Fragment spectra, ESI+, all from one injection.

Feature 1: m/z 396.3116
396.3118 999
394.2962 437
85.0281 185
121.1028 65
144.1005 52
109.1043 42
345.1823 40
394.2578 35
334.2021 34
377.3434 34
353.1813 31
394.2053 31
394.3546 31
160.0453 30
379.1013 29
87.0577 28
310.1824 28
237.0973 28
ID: Ion formula probably C23H42NO4+. Retention 5.4 min.

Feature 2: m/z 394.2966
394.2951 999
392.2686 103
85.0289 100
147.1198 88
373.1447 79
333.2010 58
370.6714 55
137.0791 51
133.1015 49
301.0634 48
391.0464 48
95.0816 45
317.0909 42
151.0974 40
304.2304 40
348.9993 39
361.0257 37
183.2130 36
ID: Ion formula probably C23H40NO4+. Retention 5.3 min.

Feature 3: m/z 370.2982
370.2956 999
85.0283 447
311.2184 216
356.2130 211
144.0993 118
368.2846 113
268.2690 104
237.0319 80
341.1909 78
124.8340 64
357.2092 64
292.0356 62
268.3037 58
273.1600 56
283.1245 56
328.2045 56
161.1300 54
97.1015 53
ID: Ion formula C21H40NO4+; adduct and structure open. This scan alone may not settle the call. Retention 5.4 min.

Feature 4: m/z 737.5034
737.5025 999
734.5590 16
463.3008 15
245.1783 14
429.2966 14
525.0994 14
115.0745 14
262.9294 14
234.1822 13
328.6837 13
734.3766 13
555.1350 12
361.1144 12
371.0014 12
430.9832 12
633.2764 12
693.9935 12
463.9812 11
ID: Ion formula probably C36H74NaO13+. This ion alone may not settle the call. Retention 5.4 min.

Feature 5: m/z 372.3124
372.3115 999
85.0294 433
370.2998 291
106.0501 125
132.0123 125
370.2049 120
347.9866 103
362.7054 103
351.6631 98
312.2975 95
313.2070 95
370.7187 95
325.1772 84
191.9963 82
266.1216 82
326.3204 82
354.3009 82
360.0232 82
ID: Ion formula probably C21H42NO4+. Retention 5.5 min.

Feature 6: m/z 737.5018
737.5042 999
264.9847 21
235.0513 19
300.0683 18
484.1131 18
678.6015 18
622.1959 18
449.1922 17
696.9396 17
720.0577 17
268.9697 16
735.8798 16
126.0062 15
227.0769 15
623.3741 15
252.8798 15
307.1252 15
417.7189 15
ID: Ion formula probably C36H74NaO13+. This ion alone may not settle the call. Retention 5.4 min.

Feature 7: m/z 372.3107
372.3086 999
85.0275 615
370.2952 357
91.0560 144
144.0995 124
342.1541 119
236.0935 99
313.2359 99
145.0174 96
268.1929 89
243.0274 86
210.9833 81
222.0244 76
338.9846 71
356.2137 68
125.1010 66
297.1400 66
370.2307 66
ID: Ion formula probably C21H42NO4+. Retention 5.6 min.

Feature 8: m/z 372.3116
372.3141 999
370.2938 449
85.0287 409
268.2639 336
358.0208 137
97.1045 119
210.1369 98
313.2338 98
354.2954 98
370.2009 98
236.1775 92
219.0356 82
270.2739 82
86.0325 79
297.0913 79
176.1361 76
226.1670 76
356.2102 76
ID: Low-mass fragments fit 85.0287 C4H5O2+. Formula candidates: C21H42NO4+ 0.14. Retention 5.5 min.

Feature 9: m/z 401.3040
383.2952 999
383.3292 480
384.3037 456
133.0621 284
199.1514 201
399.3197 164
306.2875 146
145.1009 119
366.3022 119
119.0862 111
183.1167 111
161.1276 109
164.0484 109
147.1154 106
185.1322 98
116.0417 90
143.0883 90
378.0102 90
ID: Ion formula probably C26H41O3+. Retention 5.5 min.
Assigned peaks: 384.3037: C26H40O2+• | 383.2952: C26H39O2+ (H2O lost) | 185.1322: C14H17+ | 183.1167: C14H15+ | 145.1009: C11H13+ | 119.0862: C9H11+

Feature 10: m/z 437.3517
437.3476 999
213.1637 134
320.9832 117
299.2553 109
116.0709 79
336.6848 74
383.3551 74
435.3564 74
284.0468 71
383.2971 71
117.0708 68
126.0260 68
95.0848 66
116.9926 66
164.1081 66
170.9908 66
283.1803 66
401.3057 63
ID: Ion formula probably C24H45N4O3+. This scan alone may not settle the call. Retention 5.5 min.

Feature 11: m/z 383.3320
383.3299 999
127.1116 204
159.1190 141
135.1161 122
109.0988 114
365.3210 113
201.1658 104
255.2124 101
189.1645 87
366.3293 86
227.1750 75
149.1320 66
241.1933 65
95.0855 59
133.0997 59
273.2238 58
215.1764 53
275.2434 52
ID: Ion formula C27H43O+; adduct and structure open. Retention 5.3 min.

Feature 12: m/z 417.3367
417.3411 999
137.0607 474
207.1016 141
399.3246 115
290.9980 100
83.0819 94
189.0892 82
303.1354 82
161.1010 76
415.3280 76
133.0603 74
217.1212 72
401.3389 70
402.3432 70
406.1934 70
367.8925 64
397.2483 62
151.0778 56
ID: Neutral losses: H2O to 399.3246. Formula candidates: C27H45O3+ 0.75. Assuming C27H45O3+: peaks explained: 399.3246 C27H43O2+, 217.1212 C14H17O2+, 207.1016 C12H15O3+, 137.0607 C8H9O2+. Retention 5.3 min.

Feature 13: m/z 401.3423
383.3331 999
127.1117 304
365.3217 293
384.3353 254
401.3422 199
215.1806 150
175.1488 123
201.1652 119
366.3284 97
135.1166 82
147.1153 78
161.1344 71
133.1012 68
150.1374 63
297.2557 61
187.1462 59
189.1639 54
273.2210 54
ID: Tentatively 24-oxocholesterol (LMST01010133), CC(C)C(=O)CCC(C)C1CCC2C3CC=C4CC(O)CCC4(C)C3CCC12C or a related isomer (C27H44O2, [M+H]+). Retention 5.3 min.
Candidates for C27H44O2 [M+H]+, with the chance of each: 0.13 24-oxocholesterol (LMST01010133), CC(C)C(=O)CCC(C)C1CCC2C3CC=C4CC(O)CCC4(C)C3CCC12C | 0.87 not listed
Assigned peaks: 401.3422: precursor | 383.3331: C27H43O+ (H2O lost) | 365.3217: C27H41+ (2 H2O lost) | 273.2210: C19H29O+ | 215.1806: C16H23+ | 189.1639: C14H21+ | 175.1488: C13H19+ | 135.1166: C10H15+ | 133.1012: C10H13+ | 127.1117: C8H15O+

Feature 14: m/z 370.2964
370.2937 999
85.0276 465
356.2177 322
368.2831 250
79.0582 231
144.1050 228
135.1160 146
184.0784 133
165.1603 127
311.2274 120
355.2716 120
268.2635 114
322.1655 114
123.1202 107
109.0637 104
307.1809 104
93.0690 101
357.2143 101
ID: Ion formula probably C21H40NO4+. Retention 5.3 min.

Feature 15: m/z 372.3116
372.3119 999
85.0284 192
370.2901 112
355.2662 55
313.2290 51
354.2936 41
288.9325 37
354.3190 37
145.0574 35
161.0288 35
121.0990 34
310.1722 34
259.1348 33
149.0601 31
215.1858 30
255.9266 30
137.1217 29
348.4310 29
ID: Ion formula probably C21H42NO4+. Retention 5.6 min.

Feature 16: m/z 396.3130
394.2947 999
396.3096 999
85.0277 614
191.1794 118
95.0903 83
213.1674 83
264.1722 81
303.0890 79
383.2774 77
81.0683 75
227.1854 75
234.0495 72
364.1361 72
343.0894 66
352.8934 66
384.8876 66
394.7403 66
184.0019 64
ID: Ion formula probably C23H42NO4+. This scan alone may not settle the call. Retention 5.4 min.

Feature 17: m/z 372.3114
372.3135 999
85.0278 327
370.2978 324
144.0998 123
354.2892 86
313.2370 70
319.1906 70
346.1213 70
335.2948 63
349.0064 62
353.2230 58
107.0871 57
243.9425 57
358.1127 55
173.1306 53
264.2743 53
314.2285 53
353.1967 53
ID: Ion formula probably C21H42NO4+. Retention 5.6 min.

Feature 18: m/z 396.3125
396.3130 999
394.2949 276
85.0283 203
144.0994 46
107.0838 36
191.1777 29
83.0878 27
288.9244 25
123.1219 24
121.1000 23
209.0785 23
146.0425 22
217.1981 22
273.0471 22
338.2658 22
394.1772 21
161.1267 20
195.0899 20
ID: Ion formula probably C23H42NO4+. Retention 5.4 min.

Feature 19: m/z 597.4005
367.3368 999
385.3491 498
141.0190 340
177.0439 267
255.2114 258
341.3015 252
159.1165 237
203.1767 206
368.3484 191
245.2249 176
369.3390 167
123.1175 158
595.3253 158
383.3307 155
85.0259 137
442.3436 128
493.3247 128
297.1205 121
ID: Ion formula probably C33H57O9+. Retention 5.3 min.
Assigned peaks: 442.3436: C29H46O3+• | 385.3491: C27H45O+ | 383.3307: C27H43O+ | 367.3368: C27H43+ | 255.2114: C19H27+ | 159.1165: C12H15+ | 141.0190: C6H5O4+ | 123.1175: C9H15+

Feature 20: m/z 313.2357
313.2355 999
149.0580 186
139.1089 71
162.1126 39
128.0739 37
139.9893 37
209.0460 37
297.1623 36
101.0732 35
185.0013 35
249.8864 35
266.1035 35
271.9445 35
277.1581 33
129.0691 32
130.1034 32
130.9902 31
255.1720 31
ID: Ion formula probably C18H33O4+. This scan alone may not settle the call. Retention 5.5 min.

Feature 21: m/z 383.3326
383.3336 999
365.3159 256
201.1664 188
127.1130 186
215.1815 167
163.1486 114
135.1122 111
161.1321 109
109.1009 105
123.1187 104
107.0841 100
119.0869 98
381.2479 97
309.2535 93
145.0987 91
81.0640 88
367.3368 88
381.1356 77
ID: Ion formula probably C27H43O+. Retention 5.3 min.

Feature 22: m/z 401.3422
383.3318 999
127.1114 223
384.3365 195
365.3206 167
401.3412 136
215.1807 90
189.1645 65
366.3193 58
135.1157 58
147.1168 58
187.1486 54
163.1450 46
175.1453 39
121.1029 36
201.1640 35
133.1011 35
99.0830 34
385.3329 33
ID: Tentatively 24-oxocholesterol (LMST01010133), CC(C)C(=O)CCC(C)C1CCC2C3CC=C4CC(O)CCC4(C)C3CCC12C or a related isomer (C27H44O2, [M+H]+). Retention 5.3 min.
Candidates for C27H44O2 [M+H]+, with the chance of each: 0.13 24-oxocholesterol (LMST01010133), CC(C)C(=O)CCC(C)C1CCC2C3CC=C4CC(O)CCC4(C)C3CCC12C | 0.87 not listed
Assigned peaks: 401.3412: precursor | 383.3318: C27H43O+ (H2O lost) | 365.3206: C27H41+ (2 H2O lost) | 215.1807: C16H23+ | 189.1645: C14H21+ | 187.1486: C14H19+ | 147.1168: C11H15+ | 127.1114: C8H15O+

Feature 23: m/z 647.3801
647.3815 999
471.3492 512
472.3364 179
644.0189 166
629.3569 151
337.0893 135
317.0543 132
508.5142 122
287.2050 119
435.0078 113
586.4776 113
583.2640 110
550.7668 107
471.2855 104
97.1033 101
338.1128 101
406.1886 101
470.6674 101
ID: Neutral losses: C6H8O6 to 471.3492. Retention 5.5 min.

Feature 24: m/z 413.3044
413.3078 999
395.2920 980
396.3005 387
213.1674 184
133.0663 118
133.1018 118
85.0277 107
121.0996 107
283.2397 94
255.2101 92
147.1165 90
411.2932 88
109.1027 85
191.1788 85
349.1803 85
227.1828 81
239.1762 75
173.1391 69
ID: Ion formula probably C27H41O3+. Retention 5.3 min.

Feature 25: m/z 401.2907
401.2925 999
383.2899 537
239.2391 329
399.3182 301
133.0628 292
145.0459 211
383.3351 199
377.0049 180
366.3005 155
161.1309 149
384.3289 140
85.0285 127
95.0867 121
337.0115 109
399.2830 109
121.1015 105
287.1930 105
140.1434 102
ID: Neutral losses: C6H10O5 to 239.2391. Low-mass fragments fit 140.1434 C9H18N+, 121.1015 C9H13+, 85.0285 C4H5O2+. Retention 5.5 min.

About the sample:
Source: Homo sapiens
MS platform: impact
Clinical group: healthy
Extract: ethanol-water (9:1)
Time: day 0
Material: feces
Method: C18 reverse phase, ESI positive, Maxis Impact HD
Data set: Malawi Legume Study
Repository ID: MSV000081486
